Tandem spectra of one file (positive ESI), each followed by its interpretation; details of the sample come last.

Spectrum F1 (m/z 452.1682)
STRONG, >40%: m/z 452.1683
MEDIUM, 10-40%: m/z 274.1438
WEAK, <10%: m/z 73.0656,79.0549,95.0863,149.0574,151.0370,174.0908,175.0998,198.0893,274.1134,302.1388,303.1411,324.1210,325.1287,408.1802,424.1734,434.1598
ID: Likely formula C23H27NO7 ([M+Na]+, ion C23H27NNaO7+). Class: Azepanes. Collision energy 27.5.
Annotated peaks: m/z 452.1683 C23H27NNaO7+ (precursor); m/z 424.1734 C22H27NNaO6+; m/z 325.1287 C16H21O7+; m/z 324.1210 C17H19NNaO4+; m/z 302.1388 C17H20NO4+; m/z 274.1438 C16H20NO3+; m/z 198.0893 C11H13NNaO+; m/z 174.0908 C11H12NO+; m/z 151.0370 C6H8NaO3+; m/z 149.0574 C7H10NaO2+; m/z 95.0863 C7H11+; m/z 79.0549 C6H7+; m/z 73.0656 C4H9O+
Structure candidates for C23H27NO7 [M+Na]+, most likely first: COC1=C(C)C(=O)OC12C(=O)C(C)=C1C(=O)CCCN3C(C4CC(C)C(=O)O4)CCC132 (in silico) (0.15); other (0.85)

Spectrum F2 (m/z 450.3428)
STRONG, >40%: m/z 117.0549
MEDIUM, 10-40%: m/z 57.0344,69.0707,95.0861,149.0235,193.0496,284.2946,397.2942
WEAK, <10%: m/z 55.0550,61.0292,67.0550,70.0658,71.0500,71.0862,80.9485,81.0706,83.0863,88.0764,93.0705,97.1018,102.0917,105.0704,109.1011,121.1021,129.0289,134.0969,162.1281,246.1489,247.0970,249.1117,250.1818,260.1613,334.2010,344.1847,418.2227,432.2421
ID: Best ion formula, uncertain: C23H48NO7+. Collision energy 27.5.
Annotated peaks: m/z 397.2942 C23H41O5+; m/z 284.2946 C18H38NO+; m/z 246.1489 C15H20NO2+; m/z 162.1281 C11H16N+; m/z 149.0235 C8H5O3+; m/z 134.0969 C9H12N+; m/z 117.0549 C5H9O3+; m/z 109.1011 C8H13+; m/z 105.0704 C8H9+; m/z 102.0917 C5H12NO+; m/z 97.1018 C7H13+; m/z 95.0861 C7H11+; m/z 93.0705 C7H9+; m/z 88.0764 C4H10NO+; m/z 83.0863 C6H11+; m/z 81.0706 C6H9+; m/z 70.0658 C4H8N+; m/z 69.0707 C5H9+; m/z 67.0550 C5H7+; m/z 61.0292 C2H5O2+; m/z 57.0344 C3H5O+; m/z 55.0550 C4H7+

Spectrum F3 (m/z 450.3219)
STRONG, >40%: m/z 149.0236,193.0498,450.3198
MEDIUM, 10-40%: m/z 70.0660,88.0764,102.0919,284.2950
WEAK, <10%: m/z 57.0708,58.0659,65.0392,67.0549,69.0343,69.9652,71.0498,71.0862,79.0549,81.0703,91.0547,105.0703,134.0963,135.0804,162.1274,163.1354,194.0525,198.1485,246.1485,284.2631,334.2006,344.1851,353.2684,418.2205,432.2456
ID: Best ion formula, uncertain: C26H44NO5+. Collision energy 27.5.
Annotated peaks: m/z 450.3198 C26H44NO5+ (precursor); m/z 284.2950 C18H38NO+; m/z 246.1485 C15H20NO2+; m/z 193.0498 C10H9O4+; m/z 162.1274 C11H16N+; m/z 149.0236 C8H5O3+; m/z 102.0919 C5H12NO+; m/z 88.0764 C4H10NO+; m/z 70.0660 C4H8N+; m/z 57.0708 C4H9+
Structure candidates for C26H43NO5 [M+H]+, most likely first: CCCCCCCCCCCCCCN(CCO)CCOC(=O)c1ccc(C(=O)O)cc1 (in silico) (0.12); other (0.88)

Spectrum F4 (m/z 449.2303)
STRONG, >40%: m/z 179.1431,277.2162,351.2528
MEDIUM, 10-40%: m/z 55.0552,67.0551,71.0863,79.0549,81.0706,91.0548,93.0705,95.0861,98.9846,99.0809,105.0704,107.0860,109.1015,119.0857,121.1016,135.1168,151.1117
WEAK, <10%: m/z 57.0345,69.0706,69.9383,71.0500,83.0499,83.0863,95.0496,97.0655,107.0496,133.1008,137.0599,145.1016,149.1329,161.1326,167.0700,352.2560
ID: A weak lead: LPA 18:3;O, C21H37O8P, [M+H]+. Collision energy 27.5.
Annotated peaks: m/z 351.2528 C21H35O4+; m/z 277.2162 C18H29O2+; m/z 179.1431 C12H19O+; m/z 167.0700 C9H11O3+; m/z 161.1326 C12H17+; m/z 151.1117 C10H15O+; m/z 149.1329 C11H17+; m/z 145.1016 C11H13+; m/z 137.0599 C8H9O2+; m/z 135.1168 C10H15+; m/z 133.1008 C10H13+; m/z 121.1016 C9H13+; m/z 119.0857 C9H11+; m/z 109.1015 C8H13+; m/z 107.0860 C8H11+; m/z 107.0496 C7H7O+; m/z 105.0704 C8H9+; m/z 99.0809 C6H11O+; m/z 98.9846 H4O4P+; m/z 97.0655 C6H9O+; m/z 95.0861 C7H11+; m/z 95.0496 C6H7O+; m/z 93.0705 C7H9+; m/z 91.0548 C7H7+; m/z 83.0863 C6H11+; m/z 83.0499 C5H7O+; m/z 81.0706 C6H9+; m/z 79.0549 C6H7+; m/z 71.0863 C5H11+; m/z 71.0500 C4H7O+; m/z 69.0706 C5H9+; m/z 67.0551 C5H7+; m/z 57.0345 C3H5O+; m/z 55.0552 C4H7+

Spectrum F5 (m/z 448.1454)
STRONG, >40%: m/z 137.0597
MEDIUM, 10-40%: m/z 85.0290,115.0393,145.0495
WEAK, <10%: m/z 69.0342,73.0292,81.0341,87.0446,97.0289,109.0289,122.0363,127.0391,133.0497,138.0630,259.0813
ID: Likely formula C18H22O12 ([M+NH4]+, ion C18H26NO12+). Collision energy 27.5.
Annotated peaks: m/z 145.0495 C6H9O4+; m/z 137.0597 C8H9O2+; m/z 127.0391 C6H7O3+; m/z 115.0393 C5H7O3+; m/z 97.0289 C5H5O2+; m/z 87.0446 C4H7O2+; m/z 85.0290 C4H5O2+; m/z 81.0341 C5H5O+; m/z 69.0342 C4H5O+

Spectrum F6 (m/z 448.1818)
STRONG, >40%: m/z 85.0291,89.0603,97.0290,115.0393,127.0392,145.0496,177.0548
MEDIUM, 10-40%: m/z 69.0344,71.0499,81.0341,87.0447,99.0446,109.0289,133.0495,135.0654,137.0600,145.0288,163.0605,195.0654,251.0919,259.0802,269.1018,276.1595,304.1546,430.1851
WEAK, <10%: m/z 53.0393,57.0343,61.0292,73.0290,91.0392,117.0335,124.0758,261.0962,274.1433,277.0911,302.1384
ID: Likely formula C19H29NO11 ([M+H]+, ion C19H30NO11+). Collision energy 27.5.
Annotated peaks: m/z 304.1546 C17H22NO4+; m/z 302.1384 C17H20NO4+; m/z 277.0911 C11H17O8+; m/z 276.1595 C16H22NO3+; m/z 274.1433 C16H20NO3+; m/z 269.1018 C13H17O6+; m/z 261.0962 C11H17O7+; m/z 251.0919 C13H15O5+; m/z 195.0654 C10H11O4+; m/z 177.0548 C10H9O3+; m/z 163.0605 C6H11O5+; m/z 145.0496 C6H9O4+; m/z 145.0288 C9H5O2+; m/z 137.0600 C8H9O2+; m/z 135.0654 C5H11O4+; m/z 133.0495 C5H9O4+; m/z 127.0392 C6H7O3+; m/z 124.0758 C7H10NO+; m/z 117.0335 C8H5O+; m/z 115.0393 C5H7O3+; m/z 109.0289 C6H5O2+; m/z 99.0446 C5H7O2+; m/z 97.0290 C5H5O2+; m/z 91.0392 C3H7O3+; m/z 89.0603 C4H9O2+; m/z 87.0447 C4H7O2+; m/z 85.0291 C4H5O2+; m/z 81.0341 C5H5O+; m/z 73.0290 C3H5O2+; m/z 71.0499 C4H7O+; m/z 69.0344 C4H5O+; m/z 61.0292 C2H5O2+; m/z 57.0343 C3H5O+; m/z 53.0393 C4H5+

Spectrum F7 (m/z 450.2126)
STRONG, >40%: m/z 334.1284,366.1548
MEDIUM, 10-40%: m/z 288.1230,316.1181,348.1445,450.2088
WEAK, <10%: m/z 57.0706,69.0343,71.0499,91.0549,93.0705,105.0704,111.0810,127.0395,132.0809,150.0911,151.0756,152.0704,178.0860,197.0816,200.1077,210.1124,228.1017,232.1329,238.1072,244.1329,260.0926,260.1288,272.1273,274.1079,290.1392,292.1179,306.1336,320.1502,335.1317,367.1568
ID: Tentative formulas, best first: C23H32NO8+, score 0.79. Under C23H32NO8+: fragment formulas: 366.1548 C18H24NO7+, 348.1445 C18H22NO6+, 334.1284 C17H20NO6+, 320.1502 C17H22NO5+, 316.1181 C17H18NO5+, 306.1336 C16H20NO5+, 292.1179 C15H18NO5+, 288.1230 C16H18NO4+, 260.1288 C15H18NO3+, 210.1124 C11H16NO3+, 197.0816 C10H13O4+, 178.0860 C10H12NO2+, 127.0395 C6H7O3+, 111.0810 C7H11O+. Collision energy 27.5.

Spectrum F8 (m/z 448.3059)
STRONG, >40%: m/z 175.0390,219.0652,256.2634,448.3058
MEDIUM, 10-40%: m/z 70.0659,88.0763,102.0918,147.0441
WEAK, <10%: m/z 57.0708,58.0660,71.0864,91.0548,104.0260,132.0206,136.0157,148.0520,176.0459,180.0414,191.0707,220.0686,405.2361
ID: Best ion formula, uncertain: C26H42NO5+. Collision energy 27.5.
Annotated peaks: m/z 448.3058 C26H42NO5+ (precursor); m/z 256.2634 C16H34NO+; m/z 219.0652 C12H11O4+; m/z 175.0390 C10H7O3+; m/z 147.0441 C9H7O2+; m/z 102.0918 C5H12NO+; m/z 88.0763 C4H10NO+; m/z 70.0659 C4H8N+; m/z 57.0708 C4H9+

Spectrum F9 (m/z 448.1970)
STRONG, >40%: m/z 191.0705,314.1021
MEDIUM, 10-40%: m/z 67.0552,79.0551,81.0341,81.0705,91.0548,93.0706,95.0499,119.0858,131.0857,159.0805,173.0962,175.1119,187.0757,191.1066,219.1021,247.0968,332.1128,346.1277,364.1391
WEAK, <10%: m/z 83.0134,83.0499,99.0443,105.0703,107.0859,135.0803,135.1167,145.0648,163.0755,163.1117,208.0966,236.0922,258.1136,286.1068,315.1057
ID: Best ion formula, uncertain: C23H30NO8+. Collision energy 27.5.
Annotated peaks: m/z 364.1391 C18H22NO7+; m/z 346.1277 C18H20NO6+; m/z 332.1128 C17H18NO6+; m/z 314.1021 C17H16NO5+; m/z 286.1068 C16H16NO4+; m/z 258.1136 C15H16NO3+; m/z 247.0968 C14H15O4+; m/z 236.0922 C12H14NO4+; m/z 219.1021 C13H15O3+; m/z 208.0966 C11H14NO3+; m/z 191.1066 C12H15O2+; m/z 191.0705 C11H11O3+; m/z 187.0757 C12H11O2+; m/z 175.1119 C12H15O+; m/z 173.0962 C12H13O+; m/z 163.1117 C11H15O+; m/z 163.0755 C10H11O2+; m/z 159.0805 C11H11O+; m/z 145.0648 C10H9O+; m/z 135.1167 C10H15+; m/z 135.0803 C9H11O+; m/z 131.0857 C10H11+; m/z 119.0858 C9H11+; m/z 107.0859 C8H11+; m/z 105.0703 C8H9+; m/z 99.0443 C5H7O2+; m/z 95.0499 C6H7O+; m/z 93.0706 C7H9+; m/z 91.0548 C7H7+; m/z 83.0499 C5H7O+; m/z 83.0134 C4H3O2+; m/z 81.0705 C6H9+; m/z 81.0341 C5H5O+; m/z 79.0551 C6H7+; m/z 67.0552 C5H7+

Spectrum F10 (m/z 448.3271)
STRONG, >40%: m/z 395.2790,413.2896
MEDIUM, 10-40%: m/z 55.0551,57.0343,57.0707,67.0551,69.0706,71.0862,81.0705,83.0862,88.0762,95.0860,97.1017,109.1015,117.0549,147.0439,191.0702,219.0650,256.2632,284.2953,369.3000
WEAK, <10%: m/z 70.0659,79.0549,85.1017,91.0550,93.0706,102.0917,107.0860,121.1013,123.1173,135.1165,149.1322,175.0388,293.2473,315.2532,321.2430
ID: Best ion formula, uncertain: C23H46NO7+. Collision energy 27.5.
Annotated peaks: m/z 413.2896 C23H41O6+; m/z 395.2790 C23H39O5+; m/z 369.3000 C22H41O4+; m/z 321.2430 C20H33O3+; m/z 315.2532 C18H35O4+; m/z 284.2953 C18H38NO+; m/z 256.2632 C16H34NO+; m/z 191.0702 C11H11O3+; m/z 175.0388 C10H7O3+; m/z 149.1322 C11H17+; m/z 147.0439 C9H7O2+; m/z 135.1165 C10H15+; m/z 123.1173 C9H15+; m/z 121.1013 C9H13+; m/z 117.0549 C5H9O3+; m/z 109.1015 C8H13+; m/z 107.0860 C8H11+; m/z 102.0917 C5H12NO+; m/z 97.1017 C7H13+; m/z 95.0860 C7H11+; m/z 93.0706 C7H9+; m/z 91.0550 C7H7+; m/z 88.0762 C4H10NO+; m/z 85.1017 C6H13+; m/z 83.0862 C6H11+; m/z 81.0705 C6H9+; m/z 79.0549 C6H7+; m/z 71.0862 C5H11+; m/z 70.0659 C4H8N+; m/z 69.0706 C5H9+; m/z 67.0551 C5H7+; m/z 57.0707 C4H9+; m/z 57.0343 C3H5O+; m/z 55.0551 C4H7+

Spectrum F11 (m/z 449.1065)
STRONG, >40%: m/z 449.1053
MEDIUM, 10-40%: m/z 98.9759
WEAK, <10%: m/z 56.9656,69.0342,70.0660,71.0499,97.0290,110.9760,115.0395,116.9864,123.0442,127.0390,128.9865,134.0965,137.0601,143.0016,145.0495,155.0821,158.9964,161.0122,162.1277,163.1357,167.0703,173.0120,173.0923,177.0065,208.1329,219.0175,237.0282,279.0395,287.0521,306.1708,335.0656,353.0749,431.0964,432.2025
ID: By mass alone: 173.0923 C7H13N2O3+, 162.1277 C11H16N+, 155.0821 C7H11N2O2+, 145.0495 C6H9O4+, 137.0601 C8H9O2+, 134.0965 C9H12N+, 127.0390 C6H7O3+, 123.0442 C7H7O2+, 115.0395 C5H7O3+, 97.0290 C5H5O2+. Collision energy 27.5.

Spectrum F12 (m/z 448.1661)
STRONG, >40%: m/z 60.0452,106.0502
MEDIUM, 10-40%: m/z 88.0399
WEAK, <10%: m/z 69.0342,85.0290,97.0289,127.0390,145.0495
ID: By mass alone: 127.0390 C6H7O3+, 106.0502 C3H8NO3+, 88.0399 C3H6NO2+, 85.0290 C4H5O2+. Collision energy 27.5.

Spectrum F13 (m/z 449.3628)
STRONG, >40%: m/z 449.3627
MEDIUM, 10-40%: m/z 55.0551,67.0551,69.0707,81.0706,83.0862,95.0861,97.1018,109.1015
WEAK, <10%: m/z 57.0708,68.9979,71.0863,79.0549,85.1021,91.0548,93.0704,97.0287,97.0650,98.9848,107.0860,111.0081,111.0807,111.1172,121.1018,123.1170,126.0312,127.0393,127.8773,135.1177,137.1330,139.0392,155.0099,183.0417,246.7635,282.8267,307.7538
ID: By mass alone: 139.0392 C7H7O3+, 137.1330 C10H17+, 127.0393 C6H7O3+, 123.1170 C9H15+, 121.1018 C9H13+, 111.1172 C8H15+, 111.0807 C7H11O+, 111.0081 C5H3O3+, 109.1015 C8H13+, 107.0860 C8H11+, 97.1018 C7H13+, 95.0861 C7H11+, 93.0704 C7H9+, 91.0548 C7H7+, 83.0862 C6H11+. Collision energy 27.5.

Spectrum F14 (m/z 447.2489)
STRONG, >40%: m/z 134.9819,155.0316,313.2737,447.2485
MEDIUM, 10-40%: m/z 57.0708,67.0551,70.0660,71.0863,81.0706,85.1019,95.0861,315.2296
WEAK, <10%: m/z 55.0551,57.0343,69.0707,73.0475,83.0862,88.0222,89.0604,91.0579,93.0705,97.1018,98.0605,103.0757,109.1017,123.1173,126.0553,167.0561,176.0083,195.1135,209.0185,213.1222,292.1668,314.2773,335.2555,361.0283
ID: By mass alone: 109.1017 C8H13+, 95.0861 C7H11+, 83.0862 C6H11+. Collision energy 27.5.

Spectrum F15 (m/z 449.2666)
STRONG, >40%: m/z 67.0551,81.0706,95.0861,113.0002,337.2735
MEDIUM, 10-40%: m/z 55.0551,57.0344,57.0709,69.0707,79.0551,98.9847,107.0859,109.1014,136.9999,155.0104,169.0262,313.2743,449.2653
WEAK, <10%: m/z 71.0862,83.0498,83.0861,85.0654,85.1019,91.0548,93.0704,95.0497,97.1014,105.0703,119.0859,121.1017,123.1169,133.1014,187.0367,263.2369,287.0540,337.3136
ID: Likely formula C22H41O7P ([M+H]+, ion C22H42O7P+). Collision energy 27.5.
Annotated peaks: m/z 449.2653 C22H42O7P+ (precursor); m/z 337.2735 C21H37O3+; m/z 313.2743 C19H37O3+; m/z 263.2369 C18H31O+; m/z 187.0367 C4H12O6P+; m/z 169.0262 C4H10O5P+; m/z 155.0104 C3H8O5P+; m/z 136.9999 C3H6O4P+; m/z 133.1014 C10H13+; m/z 123.1169 C9H15+; m/z 121.1017 C9H13+; m/z 119.0859 C9H11+; m/z 113.0002 CH6O4P+; m/z 109.1014 C8H13+; m/z 107.0859 C8H11+; m/z 105.0703 C8H9+; m/z 98.9847 H4O4P+; m/z 97.1014 C7H13+; m/z 95.0861 C7H11+; m/z 95.0497 C6H7O+; m/z 93.0704 C7H9+; m/z 91.0548 C7H7+; m/z 85.1019 C6H13+; m/z 83.0861 C6H11+; m/z 83.0498 C5H7O+; m/z 81.0706 C6H9+; m/z 79.0551 C6H7+; m/z 71.0862 C5H11+; m/z 69.0707 C5H9+; m/z 67.0551 C5H7+; m/z 57.0709 C4H9+; m/z 57.0344 C3H5O+; m/z 55.0551 C4H7+
Structure candidates for C22H41O7P [M+H]+, most likely first: CCCCCC=CCC=CCCCCCCCC(=O)OCC(O)COP(=O)(O)OC (0.53); CCCCCC=CCC=CCCCCCCCC(=O)OC(CO)COP(=O)(O)OC (in silico) (0.04); other (0.43)

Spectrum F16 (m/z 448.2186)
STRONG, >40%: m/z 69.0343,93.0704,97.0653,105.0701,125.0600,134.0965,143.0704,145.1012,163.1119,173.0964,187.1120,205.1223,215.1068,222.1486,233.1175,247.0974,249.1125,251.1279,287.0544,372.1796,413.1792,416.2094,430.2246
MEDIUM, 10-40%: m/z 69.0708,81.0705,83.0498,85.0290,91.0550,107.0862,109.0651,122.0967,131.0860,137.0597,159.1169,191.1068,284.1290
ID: By mass alone: 163.1119 C11H15O+, 159.1169 C12H15+, 145.1012 C11H13+, 143.0704 C7H11O3+, 134.0965 C9H12N+, 131.0860 C10H11+, 125.0600 C7H9O2+, 122.0967 C8H12N+, 109.0651 C7H9O+, 107.0862 C8H11+, 105.0701 C8H9+, 97.0653 C6H9O+, 93.0704 C7H9+, 85.0290 C4H5O2+, 81.0705 C6H9+. Collision energy 27.5.

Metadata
Study organism: Stemona japonica
Instrument: Q Exactive
Study: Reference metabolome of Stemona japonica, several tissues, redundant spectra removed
